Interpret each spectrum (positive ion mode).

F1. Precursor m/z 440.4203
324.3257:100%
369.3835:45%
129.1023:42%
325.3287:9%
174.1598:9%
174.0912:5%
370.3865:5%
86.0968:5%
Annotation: Tentative formulas, best first: C26H54N3O2+, score 0.27. Fragments with one fitting formula: 129.1023 C6H13N2O+. It comes off at 2365 s.

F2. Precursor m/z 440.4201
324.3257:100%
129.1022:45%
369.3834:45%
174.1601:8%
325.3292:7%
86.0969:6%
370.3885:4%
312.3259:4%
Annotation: Fragments with one fitting formula: 174.1601 C8H20N3O+, 129.1022 C6H13N2O+, 86.0969 C5H12N+. It comes off at 2366 s.

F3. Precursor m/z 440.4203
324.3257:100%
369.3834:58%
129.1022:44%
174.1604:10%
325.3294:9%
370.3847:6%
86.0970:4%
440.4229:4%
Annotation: Fragments with one fitting formula: 174.1604 C8H20N3O+, 129.1022 C6H13N2O+. It comes off at 2369 s.

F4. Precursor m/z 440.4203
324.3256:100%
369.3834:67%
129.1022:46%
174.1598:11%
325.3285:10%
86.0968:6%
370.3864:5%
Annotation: Fragments with one fitting formula: 129.1022 C6H13N2O+, 86.0968 C5H12N+. It comes off at 2371 s.

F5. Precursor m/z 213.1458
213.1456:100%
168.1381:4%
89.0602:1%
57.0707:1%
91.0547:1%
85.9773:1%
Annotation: Fragments with one fitting formula: 89.0602 C4H9O2+. Commonly read as 89.0602 (polyethylene glycol unit), though other structures fit. It comes off at 2372 s.

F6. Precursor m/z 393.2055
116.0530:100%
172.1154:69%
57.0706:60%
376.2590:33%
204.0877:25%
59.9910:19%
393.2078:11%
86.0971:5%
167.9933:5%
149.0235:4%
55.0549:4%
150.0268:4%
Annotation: Ion C18H37N2OS3+, likely [M+H]+ of C18H36N2OS3; structure open. It comes off at 2373 s.
Structure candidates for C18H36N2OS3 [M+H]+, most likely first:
  CCCCN(CCCC)C(=O)SSC(=S)N(CCCC)CCCC (in silico), p=0.16
  CCCCN(CCCC)C(=S)S(=O)C(=S)N(CCCC)CCCC (in silico), p=0.03
  none of these, p=0.81
Assigned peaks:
  393.2078 C18H37N2OS3+ (precursor)
  204.0877 C9H18NS2+ loss of C9H19NOS
  172.1154 C9H18NS+
  167.9933 C7H6NS2+
  116.0530 C5H10NS+
  86.0971 C5H12N+
  59.9910 CH2NS+
  57.0706 C4H9+
  55.0549 C4H7+

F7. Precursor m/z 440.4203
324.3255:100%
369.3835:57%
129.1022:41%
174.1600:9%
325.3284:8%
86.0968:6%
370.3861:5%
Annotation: Fragments with one fitting formula: 174.1600 C8H20N3O+, 129.1022 C6H13N2O+, 86.0968 C5H12N+. It comes off at 2373 s.

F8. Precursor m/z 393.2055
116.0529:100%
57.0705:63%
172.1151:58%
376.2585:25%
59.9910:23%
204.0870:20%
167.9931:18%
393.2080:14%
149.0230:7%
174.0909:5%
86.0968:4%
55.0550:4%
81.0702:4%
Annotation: Ion C18H37N2OS3+, likely [M+H]+ of C18H36N2OS3; structure open. It comes off at 2374 s.
Structure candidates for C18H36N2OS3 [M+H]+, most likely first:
  CCCCN(CCCC)C(=O)SSC(=S)N(CCCC)CCCC (in silico), p=0.16
  CCCCN(CCCC)C(=S)S(=O)C(=S)N(CCCC)CCCC (in silico), p=0.03
  none of these, p=0.81
Assigned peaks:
  393.2080 C18H37N2OS3+ (precursor)
  204.0870 C9H18NS2+ loss of C9H19NOS
  174.0909 C11H12NO+
  172.1151 C9H18NS+
  167.9931 C7H6NS2+
  116.0529 C5H10NS+
  86.0968 C5H12N+
  81.0702 C6H9+
  59.9910 CH2NS+
  57.0705 C4H9+
  55.0550 C4H7+

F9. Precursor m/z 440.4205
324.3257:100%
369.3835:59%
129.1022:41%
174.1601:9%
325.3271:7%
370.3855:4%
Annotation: Tentative formulas, best first: C26H54N3O2+, score 0.16. Fragments with one fitting formula: 174.1601 C8H20N3O+, 129.1022 C6H13N2O+. It comes off at 2374 s.

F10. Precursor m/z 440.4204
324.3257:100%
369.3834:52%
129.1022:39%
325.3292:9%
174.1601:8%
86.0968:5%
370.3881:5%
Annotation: Fragments with one fitting formula: 174.1601 C8H20N3O+, 129.1022 C6H13N2O+, 86.0968 C5H12N+. It comes off at 2375 s.

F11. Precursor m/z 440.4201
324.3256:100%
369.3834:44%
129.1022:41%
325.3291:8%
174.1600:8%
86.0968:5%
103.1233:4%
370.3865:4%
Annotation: Fragments with one fitting formula: 174.1600 C8H20N3O+, 129.1022 C6H13N2O+, 86.0968 C5H12N+. It comes off at 2376 s.

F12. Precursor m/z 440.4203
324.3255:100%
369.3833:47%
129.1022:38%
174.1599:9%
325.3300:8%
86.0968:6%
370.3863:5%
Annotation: Fragments with one fitting formula: 174.1599 C8H20N3O+, 129.1022 C6H13N2O+, 86.0968 C5H12N+. It comes off at 2382 s.

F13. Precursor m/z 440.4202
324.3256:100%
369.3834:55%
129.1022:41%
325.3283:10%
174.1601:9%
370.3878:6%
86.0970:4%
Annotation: Fragments with one fitting formula: 174.1601 C8H20N3O+, 129.1022 C6H13N2O+. It comes off at 2383 s.

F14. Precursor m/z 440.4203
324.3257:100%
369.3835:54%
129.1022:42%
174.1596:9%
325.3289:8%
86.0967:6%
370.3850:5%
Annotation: Fragments with one fitting formula: 129.1022 C6H13N2O+, 86.0967 C5H12N+. It comes off at 2384 s.

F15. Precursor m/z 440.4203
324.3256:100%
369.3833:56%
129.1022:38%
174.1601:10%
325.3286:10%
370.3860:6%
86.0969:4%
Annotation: Fragments with one fitting formula: 174.1601 C8H20N3O+, 129.1022 C6H13N2O+. It comes off at 2385 s.

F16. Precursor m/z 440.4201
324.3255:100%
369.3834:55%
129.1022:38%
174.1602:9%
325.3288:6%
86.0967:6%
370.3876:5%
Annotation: Fragments with one fitting formula: 174.1602 C8H20N3O+, 129.1022 C6H13N2O+, 86.0967 C5H12N+. It comes off at 2386 s.

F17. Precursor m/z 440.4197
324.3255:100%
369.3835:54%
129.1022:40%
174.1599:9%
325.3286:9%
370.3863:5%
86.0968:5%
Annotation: Fragments with one fitting formula: 174.1599 C8H20N3O+, 129.1022 C6H13N2O+. It comes off at 2389 s.

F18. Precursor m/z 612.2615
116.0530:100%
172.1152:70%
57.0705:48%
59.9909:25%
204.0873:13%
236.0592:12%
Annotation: Tentative formulas, best first: C33H42NO8S+, score 0.15. Fragments with one fitting formula: 57.0705 C4H9+. It comes off at 2392 s.

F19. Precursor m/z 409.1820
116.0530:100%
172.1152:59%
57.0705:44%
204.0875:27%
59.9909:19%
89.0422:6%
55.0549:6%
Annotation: Fragments with one fitting formula: 57.0705 C4H9+, 55.0549 C4H7+. It comes off at 2393 s.

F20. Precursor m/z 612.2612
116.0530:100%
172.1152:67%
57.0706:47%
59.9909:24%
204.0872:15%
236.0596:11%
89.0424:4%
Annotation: Tentative formulas, best first: C33H42NO8S+, score 0.42. Fragments with one fitting formula: 57.0706 C4H9+. It comes off at 2394 s.

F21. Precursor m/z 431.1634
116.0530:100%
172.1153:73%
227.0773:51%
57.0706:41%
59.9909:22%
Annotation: Fragments with one fitting formula: 57.0706 C4H9+. It comes off at 2394 s.

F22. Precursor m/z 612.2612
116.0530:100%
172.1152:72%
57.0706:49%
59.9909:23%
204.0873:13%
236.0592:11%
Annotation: Tentative formulas, best first: C33H42NO8S+, score 0.40. Fragments with one fitting formula: 57.0706 C4H9+. It comes off at 2397 s.

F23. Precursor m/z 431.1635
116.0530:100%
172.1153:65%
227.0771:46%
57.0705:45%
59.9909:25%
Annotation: Fragments with one fitting formula: 57.0705 C4H9+. It comes off at 2397 s.

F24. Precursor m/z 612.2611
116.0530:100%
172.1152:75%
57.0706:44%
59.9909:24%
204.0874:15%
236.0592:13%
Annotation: Tentative formulas, best first: C33H42NO8S+, score 0.44. Fragments with one fitting formula: 57.0706 C4H9+. It comes off at 2398 s.

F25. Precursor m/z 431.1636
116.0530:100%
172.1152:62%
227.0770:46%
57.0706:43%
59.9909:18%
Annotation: Fragments with one fitting formula: 57.0706 C4H9+. It comes off at 2398 s.

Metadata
Source given for the study: environmental samples
Run details: method: carboxylic derivatization
Study: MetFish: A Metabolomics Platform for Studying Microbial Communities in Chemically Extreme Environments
